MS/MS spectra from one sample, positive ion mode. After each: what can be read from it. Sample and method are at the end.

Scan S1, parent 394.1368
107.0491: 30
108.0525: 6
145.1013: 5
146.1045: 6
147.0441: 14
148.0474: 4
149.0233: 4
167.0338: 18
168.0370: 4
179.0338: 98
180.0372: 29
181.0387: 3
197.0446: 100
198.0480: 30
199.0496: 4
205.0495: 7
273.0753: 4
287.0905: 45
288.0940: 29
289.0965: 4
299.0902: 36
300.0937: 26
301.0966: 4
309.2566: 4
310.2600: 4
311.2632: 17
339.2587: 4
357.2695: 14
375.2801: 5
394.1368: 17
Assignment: Tentative composition C23H21O6+. What was isolated is the M+1 isotope of that ion. Estimated probability 0.71. Retention 289 s.

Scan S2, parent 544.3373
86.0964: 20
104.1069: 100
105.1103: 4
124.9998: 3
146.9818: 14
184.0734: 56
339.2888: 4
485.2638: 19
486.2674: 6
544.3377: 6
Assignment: Likely formula C26H52NO7P ([M+Na]+, ion C26H52NNaO7P+). Class: Glycerophospholipids. Estimated probability 0.80. Retention 316 s.
Peak formulas, by exact mass: 86.0964 C5H12N+; 104.1069 C5H14NO+; 146.9818 C2H5NaO4P+; 485.2638 C23H43NaO7P+ (C3H9N lost); 544.3377 precursor

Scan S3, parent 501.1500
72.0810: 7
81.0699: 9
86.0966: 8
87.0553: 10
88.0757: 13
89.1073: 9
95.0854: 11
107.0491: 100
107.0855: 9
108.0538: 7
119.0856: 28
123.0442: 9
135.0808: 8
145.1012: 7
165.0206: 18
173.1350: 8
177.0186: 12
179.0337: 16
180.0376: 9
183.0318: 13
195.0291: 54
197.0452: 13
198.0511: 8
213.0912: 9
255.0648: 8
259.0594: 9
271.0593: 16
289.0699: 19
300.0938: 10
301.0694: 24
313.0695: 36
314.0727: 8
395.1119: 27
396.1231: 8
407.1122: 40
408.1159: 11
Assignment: Likely formula C29H24O8 ([M+H]+, ion C29H25O8+). Estimated probability 0.86. Retention 294 s.
Peak formulas, by exact mass: 81.0699 C6H9+; 95.0854 C7H11+; 107.0491 C7H7O+; 107.0855 C8H11+; 119.0856 C9H11+; 123.0442 C7H7O2+; 135.0808 C9H11O+; 145.1012 C11H13+; 177.0186 C9H5O4+; 179.0337 C9H7O4+; 195.0291 C9H7O5+; 197.0452 C9H9O5+; 213.0912 C14H13O2+; 255.0648 C15H11O4+; 259.0594 C14H11O5+; 271.0593 C15H11O5+; 289.0699 C15H13O6+; 301.0694 C16H13O6+; 313.0695 C17H13O6+; 395.1119 C22H19O7+; 407.1122 C23H19O7+ (C6H6O lost)
Possible structures for C29H24O8 [M+H]+ (probability): 32% gericudranin D, O=C1c2c(O)c(Cc3ccc(O)cc3)c(O)c(Cc3ccc(O)cc3)c2OC(c2ccc(O)cc2)C1O; 68% none of these

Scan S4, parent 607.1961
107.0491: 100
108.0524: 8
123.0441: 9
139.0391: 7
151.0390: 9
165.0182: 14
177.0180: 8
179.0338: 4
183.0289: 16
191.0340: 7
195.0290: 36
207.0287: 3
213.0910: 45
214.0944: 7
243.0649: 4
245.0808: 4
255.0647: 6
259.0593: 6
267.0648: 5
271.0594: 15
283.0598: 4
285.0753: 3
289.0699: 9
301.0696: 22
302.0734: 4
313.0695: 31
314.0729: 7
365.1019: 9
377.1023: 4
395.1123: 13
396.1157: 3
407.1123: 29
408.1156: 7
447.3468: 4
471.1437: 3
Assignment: Likely formula C36H30O9 ([M+H]+, ion C36H31O9+). Estimated probability 0.78. Retention 290 s.
Peak formulas, by exact mass: 107.0491 C7H7O+; 123.0441 C7H7O2+; 139.0391 C7H7O3+; 151.0390 C8H7O3+; 165.0182 C8H5O4+; 177.0180 C9H5O4+; 183.0289 C8H7O5+; 191.0340 C10H7O4+; 195.0290 C9H7O5+; 213.0910 C14H13O2+; 245.0808 C14H13O4+; 255.0647 C15H11O4+; 259.0593 C14H11O5+; 267.0648 C16H11O4+; 271.0594 C15H11O5+; 283.0598 C16H11O5+; 289.0699 C15H13O6+; 301.0696 C16H13O6+; 313.0695 C17H13O6+; 365.1019 C21H17O6+; 377.1023 C22H17O6+; 395.1123 C22H19O7+; 407.1123 C23H19O7+

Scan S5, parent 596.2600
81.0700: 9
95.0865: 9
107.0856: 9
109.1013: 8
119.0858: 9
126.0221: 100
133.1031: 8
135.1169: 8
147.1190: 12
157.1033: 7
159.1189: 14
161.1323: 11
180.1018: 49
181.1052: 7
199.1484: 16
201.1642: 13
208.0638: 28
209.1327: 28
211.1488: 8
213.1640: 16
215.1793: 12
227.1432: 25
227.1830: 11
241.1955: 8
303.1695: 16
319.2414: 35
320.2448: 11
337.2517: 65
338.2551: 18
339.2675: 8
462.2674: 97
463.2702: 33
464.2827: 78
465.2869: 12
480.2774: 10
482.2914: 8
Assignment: [M+H]+ of C26H45NO10S2; a weak lead is 3-Sulfocholyltaurine, CC(CCC(=O)NCCS(=O)(=O)O)C1CCC2C3C(O)CC4CC(OS(=O)(=O)O)CCC4(C)C3CC(O)C12C or something close to it. Class: Steroids and steroid derivatives. Estimated probability 0.52. Retention 292 s.
Peak formulas, by exact mass: 81.0700 C6H9+; 95.0865 C7H11+; 107.0856 C8H11+; 109.1013 C8H13+; 119.0858 C9H11+; 126.0221 C2H8NO3S+; 135.1169 C10H15+; 147.1190 C8H19S+; 157.1033 C9H17S+; 161.1323 C12H17+; 180.1018 C10H14NO2+; 199.1484 C15H19+; 201.1642 C15H21+; 208.0638 C7H14NO4S+; 209.1327 C16H17+; 211.1488 C16H19+; 213.1640 C16H21+; 215.1793 C16H23+; 227.1432 C16H19O+; 227.1830 C14H27S+; 241.1955 C18H25+; 319.2414 C24H31+; 337.2517 C24H33O+; 339.2675 C24H35O+; 480.2774 C22H42NO10+
Possible structures for C26H45NO10S2 [M+H]+ (probability): 18% 3-Sulfocholyltaurine, CC(CCC(=O)NCCS(=O)(=O)O)C1CCC2C3C(O)CC4CC(OS(=O)(=O)O)CCC4(C)C3CC(O)C12C; 9% CC(CCC(=O)NCCS(=O)(=O)O)C1CCC2C3C(OS(=O)(=O)O)CC4CC(O)CCC4(C)C3CC(O)C12C; 5% CC(CCC(=O)NCCS(=O)(=O)O)C1CCC2C3C(OS(=O)(=O)O)C(O)C4CC(O)CCC4(C)C3CCC12C; 68% none of these

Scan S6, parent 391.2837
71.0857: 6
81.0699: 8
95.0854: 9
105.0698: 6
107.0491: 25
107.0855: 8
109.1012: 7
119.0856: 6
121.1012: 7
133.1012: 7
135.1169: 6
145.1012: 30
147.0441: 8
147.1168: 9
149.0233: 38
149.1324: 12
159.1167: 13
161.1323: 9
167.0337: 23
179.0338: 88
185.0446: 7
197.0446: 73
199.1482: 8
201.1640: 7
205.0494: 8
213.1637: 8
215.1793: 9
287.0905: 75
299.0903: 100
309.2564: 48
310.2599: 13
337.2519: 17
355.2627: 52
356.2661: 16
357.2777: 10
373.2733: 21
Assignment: The ion is C24H39O4+. Class: Steroids and steroid derivatives. Estimated probability 1.00. Retention 297 s.
Peak formulas, by exact mass: 71.0857 C5H11+; 81.0699 C6H9+; 95.0854 C7H11+; 105.0698 C8H9+; 107.0491 C7H7O+; 107.0855 C8H11+; 109.1012 C8H13+; 119.0856 C9H11+; 121.1012 C9H13+; 133.1012 C10H13+; 135.1169 C10H15+; 145.1012 C11H13+; 147.0441 C9H7O2+; 147.1168 C11H15+; 149.0233 C8H5O3+; 149.1324 C11H17+; 159.1167 C12H15+; 161.1323 C12H17+; 167.0337 C8H7O4+; 179.0338 C9H7O4+; 199.1482 C15H19+; 201.1640 C15H21+; 213.1637 C16H21+; 215.1793 C16H23+; 309.2564 C23H33+ (CH6O4 lost); 337.2519 C24H33O+ (3 H2O lost); 355.2627 C24H35O2+ (2 H2O lost); 373.2733 C24H37O3+ (H2O lost)

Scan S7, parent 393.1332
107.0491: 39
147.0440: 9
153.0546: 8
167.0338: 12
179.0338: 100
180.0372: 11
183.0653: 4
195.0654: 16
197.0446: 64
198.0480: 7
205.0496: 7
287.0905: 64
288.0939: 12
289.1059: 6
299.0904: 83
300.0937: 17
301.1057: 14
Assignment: [M+H]+ of C23H20O6; a weak lead is methylphelligrin A, COc1cc2c(c(O)c1Cc1ccccc1O)C(=O)CC(c1ccc(O)cc1)O2 or something close to it. Class: Diarylheptanoids. Estimated probability 0.52. Retention 294 s.
Peak formulas, by exact mass: 107.0491 C7H7O+; 147.0440 C9H7O2+; 153.0546 C8H9O3+; 167.0338 C8H7O4+; 179.0338 C9H7O4+; 183.0653 C9H11O4+; 195.0654 C10H11O4+; 197.0446 C9H9O5+; 205.0496 C11H9O4+; 287.0905 C16H15O5+; 289.1059 C16H17O5+; 299.0904 C17H15O5+ (C6H6O lost); 301.1057 C17H17O5+ (C6H4O lost)
Possible structures for C23H20O6 [M+H]+ (probability): 17% COc1cc(O)c(Cc2ccccc2O)c(O)c1C(=O)C=Cc1ccc(O)cc1; 14% methylphelligrin A, COc1cc2c(c(O)c1Cc1ccccc1O)C(=O)CC(c1ccc(O)cc1)O2; 11% Methylphelligrin B, COc1cc(O)c2c(c1Cc1ccccc1O)OC(c1ccc(O)cc1)CC2=O; 10% COc1cc(O)c(Cc2ccccc2O)c2c1C(=O)CC(c1ccc(O)cc1)O2 (in silico); 48% none of these

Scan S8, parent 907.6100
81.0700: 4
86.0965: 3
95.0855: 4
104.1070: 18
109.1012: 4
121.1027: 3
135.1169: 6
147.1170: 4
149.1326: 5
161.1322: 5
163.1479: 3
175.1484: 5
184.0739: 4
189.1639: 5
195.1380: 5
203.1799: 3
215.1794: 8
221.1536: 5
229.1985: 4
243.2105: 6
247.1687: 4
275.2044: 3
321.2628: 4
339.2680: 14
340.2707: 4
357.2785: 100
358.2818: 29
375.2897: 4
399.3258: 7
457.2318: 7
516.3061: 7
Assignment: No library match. No formula scored well. Small ions: 149.1326 C11H17+, 135.1169 C10H15+, 104.1070 C5H14NO+. Retention 304 s.

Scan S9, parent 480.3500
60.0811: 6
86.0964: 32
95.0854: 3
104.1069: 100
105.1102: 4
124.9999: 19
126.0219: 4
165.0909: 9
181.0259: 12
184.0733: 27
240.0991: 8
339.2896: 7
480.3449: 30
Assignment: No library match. No formula scored well. Small ions: 104.1069 C5H14NO+, 86.0964 C5H12N+, 60.0811 C3H10N+. Retention 317 s.

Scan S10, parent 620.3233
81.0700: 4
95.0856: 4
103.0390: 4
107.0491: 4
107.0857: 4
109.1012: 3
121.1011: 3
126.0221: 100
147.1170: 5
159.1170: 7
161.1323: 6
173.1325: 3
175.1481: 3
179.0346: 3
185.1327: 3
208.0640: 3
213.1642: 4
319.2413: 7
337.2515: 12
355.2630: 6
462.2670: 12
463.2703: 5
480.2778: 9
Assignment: Likely formula C33H49NO8S ([M+H]+, ion C33H50NO8S+). Class: Steroids and steroid derivatives. Estimated probability 0.86. Retention 283 s.
Peak formulas, by exact mass: 103.0390 C4H7O3+; 126.0221 C2H8NO3S+; 147.1170 C11H15+; 159.1170 C12H15+; 161.1323 C12H17+; 319.2413 C24H31+; 337.2515 C24H33O+; 355.2630 C24H35O2+; 462.2670 C26H40NO4S+

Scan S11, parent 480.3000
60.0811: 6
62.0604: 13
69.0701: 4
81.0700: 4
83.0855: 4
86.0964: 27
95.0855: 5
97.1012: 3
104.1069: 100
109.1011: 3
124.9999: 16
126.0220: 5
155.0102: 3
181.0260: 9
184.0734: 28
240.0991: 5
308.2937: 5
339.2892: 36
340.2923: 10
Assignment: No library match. No formula scored well. Small ions: 104.1069 C5H14NO+, 86.0964 C5H12N+, 62.0604 C2H8NO+, 60.0811 C3H10N+. Retention 314 s.

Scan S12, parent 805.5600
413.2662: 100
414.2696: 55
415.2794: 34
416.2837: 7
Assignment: [M+Na]+ of C48H78O8; a weak lead is CC(CCC(=O)O)C1CCC2C3C(O)CC4CC(OC(=O)CCC(C)C5CCC6C7C(O)CC8CC(O)CCC8(C)C7CC(O)C56C)CCC4(C)C3CCC12C or something close to it. This ion alone may not settle the call. Estimated probability 0.50. Retention 286 s.
Peak formulas, by exact mass: 415.2794 C24H40NaO4+

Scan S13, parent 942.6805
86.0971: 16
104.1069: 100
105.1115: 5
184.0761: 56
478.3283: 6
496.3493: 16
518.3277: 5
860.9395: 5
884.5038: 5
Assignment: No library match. No formula scored well. Small ions: 104.1069 C5H14NO+, 86.0971 C5H12N+. Retention 313 s.

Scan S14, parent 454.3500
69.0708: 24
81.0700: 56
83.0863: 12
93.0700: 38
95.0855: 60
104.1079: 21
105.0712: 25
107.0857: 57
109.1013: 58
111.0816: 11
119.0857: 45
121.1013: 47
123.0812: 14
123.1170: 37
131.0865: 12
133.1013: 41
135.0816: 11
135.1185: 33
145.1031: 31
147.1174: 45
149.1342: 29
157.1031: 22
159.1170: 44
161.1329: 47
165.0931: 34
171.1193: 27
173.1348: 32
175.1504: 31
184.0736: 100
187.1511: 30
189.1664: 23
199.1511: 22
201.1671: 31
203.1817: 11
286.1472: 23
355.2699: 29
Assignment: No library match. No formula scored well. Small ions: 161.1329 C12H17+, 159.1170 C12H15+, 147.1174 C11H15+, 135.0816 C9H11O+, 133.1013 C10H13+, 131.0865 C10H11+, 123.1170 C9H15+, 123.0812 C8H11O+, 121.1013 C9H13+, 119.0857 C9H11+, 111.0816 C7H11O+, 109.1013 C8H13+, 107.0857 C8H11+, 105.0712 C8H9+, 104.1079 C5H14NO+, 95.0855 C7H11+, 93.0700 C7H9+, 83.0863 C6H11+, 81.0700 C6H9+, 69.0708 C5H9+. Retention 275 s.

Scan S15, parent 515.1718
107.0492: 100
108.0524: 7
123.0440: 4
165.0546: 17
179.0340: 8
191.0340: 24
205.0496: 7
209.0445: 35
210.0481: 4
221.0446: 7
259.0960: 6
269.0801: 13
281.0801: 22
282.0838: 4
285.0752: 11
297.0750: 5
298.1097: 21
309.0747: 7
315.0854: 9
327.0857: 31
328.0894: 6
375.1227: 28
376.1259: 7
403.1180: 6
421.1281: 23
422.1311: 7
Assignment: Likely formula C30H26O8 ([M+H]+, ion C30H27O8+). Estimated probability 0.83. Retention 276 s.
Peak formulas, by exact mass: 107.0492 C7H7O+; 123.0440 C7H7O2+; 165.0546 C9H9O3+; 179.0340 C9H7O4+; 191.0340 C10H7O4+; 205.0496 C11H9O4+; 209.0445 C10H9O5+; 221.0446 C11H9O5+; 259.0960 C15H15O4+; 269.0801 C16H13O4+; 281.0801 C17H13O4+; 285.0752 C16H13O5+; 297.0750 C17H13O5+; 309.0747 C18H13O5+; 315.0854 C17H15O6+; 327.0857 C18H15O6+; 375.1227 C23H19O5+; 403.1180 C24H19O6+; 421.1281 C24H21O7+ (C6H6O lost)

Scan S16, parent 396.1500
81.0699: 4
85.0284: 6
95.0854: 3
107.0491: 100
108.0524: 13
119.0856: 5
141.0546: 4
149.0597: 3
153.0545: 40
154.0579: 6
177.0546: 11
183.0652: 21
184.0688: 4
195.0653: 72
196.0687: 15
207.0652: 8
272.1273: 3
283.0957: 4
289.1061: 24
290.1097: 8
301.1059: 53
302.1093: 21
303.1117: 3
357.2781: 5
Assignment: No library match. No formula scored well. Small ions: 119.0856 C9H11+, 85.0284 C4H5O2+. Retention 296 s.

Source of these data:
Source: Mus musculus
Instrument: Q Exactive
Preparation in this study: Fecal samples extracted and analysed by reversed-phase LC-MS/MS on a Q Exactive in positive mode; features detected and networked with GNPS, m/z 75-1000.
This injection: medium: high-fat diet; genotype: Ldlr knockout; material: feces; health: obstructive sleep apnea model; time: age 13 weeks; treatment: intermittent hypoxia and hypercapnia; method: RPLC positive mode Q Exactive
Dataset: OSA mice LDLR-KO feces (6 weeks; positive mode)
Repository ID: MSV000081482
